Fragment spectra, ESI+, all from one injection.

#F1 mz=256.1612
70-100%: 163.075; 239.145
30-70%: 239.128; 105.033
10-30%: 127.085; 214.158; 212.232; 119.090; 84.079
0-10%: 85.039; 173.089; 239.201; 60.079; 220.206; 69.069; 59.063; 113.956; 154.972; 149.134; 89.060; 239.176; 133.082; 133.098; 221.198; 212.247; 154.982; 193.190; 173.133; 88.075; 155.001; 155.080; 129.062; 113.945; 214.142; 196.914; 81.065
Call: Small ions: 69.069 C5H9+. tR 71 s.

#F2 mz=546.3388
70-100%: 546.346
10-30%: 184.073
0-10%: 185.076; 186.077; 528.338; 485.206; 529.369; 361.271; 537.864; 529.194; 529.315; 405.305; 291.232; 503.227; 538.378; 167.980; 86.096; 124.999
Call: No confident match or formula. tR 70 s.

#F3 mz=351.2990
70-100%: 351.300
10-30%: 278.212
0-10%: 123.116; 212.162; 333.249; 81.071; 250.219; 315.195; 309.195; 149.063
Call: Candidate ion formulas, none certain: C21H39N2O2+ 0.22. Small ions: 123.116 C9H15+. tR 38 s.

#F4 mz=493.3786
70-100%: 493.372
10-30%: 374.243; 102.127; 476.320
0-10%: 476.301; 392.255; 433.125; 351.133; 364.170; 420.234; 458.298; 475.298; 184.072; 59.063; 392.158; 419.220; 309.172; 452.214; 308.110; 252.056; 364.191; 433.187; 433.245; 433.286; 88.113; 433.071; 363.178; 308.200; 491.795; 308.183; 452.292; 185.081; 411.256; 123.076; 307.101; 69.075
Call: Small ions: 102.127 C6H16N+, 88.113 C5H14N+. tR 50 s.

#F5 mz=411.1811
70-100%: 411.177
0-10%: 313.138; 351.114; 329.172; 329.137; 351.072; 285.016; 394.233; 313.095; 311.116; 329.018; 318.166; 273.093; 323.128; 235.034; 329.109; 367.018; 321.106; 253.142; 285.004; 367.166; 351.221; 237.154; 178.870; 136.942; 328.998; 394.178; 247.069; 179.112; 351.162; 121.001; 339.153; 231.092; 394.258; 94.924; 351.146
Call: Best ion formula, uncertain: C24H27O6+. A better scan would help confirm this. tR 27 s.

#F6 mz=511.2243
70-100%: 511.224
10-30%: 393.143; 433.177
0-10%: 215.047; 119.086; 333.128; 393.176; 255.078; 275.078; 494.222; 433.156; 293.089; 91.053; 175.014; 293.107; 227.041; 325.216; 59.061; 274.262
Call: Precursor loses C6H6 to 433.177. Small ions: 119.086 C9H11+. tR 58 s.

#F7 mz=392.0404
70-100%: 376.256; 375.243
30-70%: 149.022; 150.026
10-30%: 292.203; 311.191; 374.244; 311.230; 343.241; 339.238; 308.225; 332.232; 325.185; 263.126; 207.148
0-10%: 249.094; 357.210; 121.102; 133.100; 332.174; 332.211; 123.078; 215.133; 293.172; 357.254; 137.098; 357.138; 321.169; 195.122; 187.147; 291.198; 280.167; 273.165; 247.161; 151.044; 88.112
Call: Small ions: 121.102 C9H13+, 88.112 C5H14N+. tR 33 s.

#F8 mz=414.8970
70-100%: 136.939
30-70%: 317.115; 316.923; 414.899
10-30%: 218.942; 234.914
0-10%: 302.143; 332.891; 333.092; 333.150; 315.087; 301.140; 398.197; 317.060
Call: Likely inorganic or metal-containing ion. Confidence 0.80. tR 27 s.

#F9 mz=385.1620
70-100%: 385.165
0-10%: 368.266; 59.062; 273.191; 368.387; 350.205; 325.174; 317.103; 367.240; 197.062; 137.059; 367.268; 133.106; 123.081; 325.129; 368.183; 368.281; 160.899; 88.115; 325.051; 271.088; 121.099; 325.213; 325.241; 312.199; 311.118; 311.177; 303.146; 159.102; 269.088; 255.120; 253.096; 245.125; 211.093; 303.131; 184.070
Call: Small ions: 159.102 C8H15O3+, 123.081 C8H11O+. tR 29 s.

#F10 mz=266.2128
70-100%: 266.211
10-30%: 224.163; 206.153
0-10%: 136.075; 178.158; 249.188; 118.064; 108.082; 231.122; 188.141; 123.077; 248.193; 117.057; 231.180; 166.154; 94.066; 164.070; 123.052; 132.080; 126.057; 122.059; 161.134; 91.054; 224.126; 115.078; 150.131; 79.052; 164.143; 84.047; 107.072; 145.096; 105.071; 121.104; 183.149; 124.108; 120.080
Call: Best ion formula, uncertain: C16H28NO2+. A better scan would help confirm this. Confidence 0.54. tR 48 s.
Peak formulas, by exact mass: 266.211 C16H28NO2+ precursor; 224.163 C13H22NO2+; 206.153 C13H20NO+; 164.143 C11H18N+; 136.075 C8H10NO+; 132.080 C9H10N+; 120.080 C8H10N+; 118.064 C8H8N+; 117.057 C8H7N+•; 94.066 C6H8N+; 91.054 C7H7+

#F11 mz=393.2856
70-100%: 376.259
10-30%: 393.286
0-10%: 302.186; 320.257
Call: [M+NH4]+ of C21H33N3O3; best candidate, uncertain: CC(C)(C)C(=O)Nc1cc(NC(=O)C(C)(C)C)cc(NC(=O)C(C)(C)C)c1. Class: Benzene and substituted derivatives. Confidence 0.65. tR 63 s.
Peak formulas, by exact mass: 393.286 C21H37N4O3+ precursor; 376.259 C21H34N3O3+
Candidates for C21H33N3O3 [M+NH4]+, with the chance of each: CC(C)(C)C(=O)Nc1cc(NC(=O)C(C)(C)C)cc(NC(=O)C(C)(C)C)c1 0.65; N-[3,5-bis(2-methylbutanoylamino)phenyl]-2-methylbutanamide, CCC(C)C(=O)Nc1cc(NC(=O)C(C)CC)cc(NC(=O)C(C)CC)c1 0.05; none of these 0.30

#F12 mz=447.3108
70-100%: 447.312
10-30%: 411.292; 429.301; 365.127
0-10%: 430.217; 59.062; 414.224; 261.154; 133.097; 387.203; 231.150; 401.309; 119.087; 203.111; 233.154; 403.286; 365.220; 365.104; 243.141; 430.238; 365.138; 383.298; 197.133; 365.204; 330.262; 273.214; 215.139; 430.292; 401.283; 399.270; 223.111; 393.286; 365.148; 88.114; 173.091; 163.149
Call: Best ion formula, uncertain: C27H43O5+. tR 49 s.

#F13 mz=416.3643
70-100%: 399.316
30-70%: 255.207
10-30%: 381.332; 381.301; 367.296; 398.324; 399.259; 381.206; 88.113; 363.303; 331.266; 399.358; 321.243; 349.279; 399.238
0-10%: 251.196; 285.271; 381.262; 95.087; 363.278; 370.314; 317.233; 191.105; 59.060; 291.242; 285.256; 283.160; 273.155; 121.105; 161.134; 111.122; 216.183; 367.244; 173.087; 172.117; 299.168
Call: Small ions: 88.113 C5H14N+, 59.060 C2H7N2+. tR 94 s.

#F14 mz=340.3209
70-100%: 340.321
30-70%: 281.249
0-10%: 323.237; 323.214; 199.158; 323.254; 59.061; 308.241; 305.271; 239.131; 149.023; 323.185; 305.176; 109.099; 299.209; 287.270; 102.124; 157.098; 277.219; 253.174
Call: Best ion formula, uncertain: C21H42NO2+. A better scan would help confirm this. Confidence 0.84. tR 82 s.
Peak formulas, by exact mass: 340.321 C21H42NO2+ precursor; 281.249 C18H33O2+

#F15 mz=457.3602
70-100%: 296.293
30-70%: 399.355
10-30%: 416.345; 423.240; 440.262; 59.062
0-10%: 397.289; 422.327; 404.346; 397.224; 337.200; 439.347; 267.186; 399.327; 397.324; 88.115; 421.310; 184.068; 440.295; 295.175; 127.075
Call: Candidate ion formulas, none certain: C25H49N2O5+ 0.41. tR 90 s.

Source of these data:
Sample origin: Mus musculus
Material: macrophages
Method: QTOF positive mode
Genotype: RAGE knockout
Study: Metabolomics Workbench ST000684 - GNPS - Effect of fatty acids on macrophage (wild type versus knockout) lipid levels
Tags: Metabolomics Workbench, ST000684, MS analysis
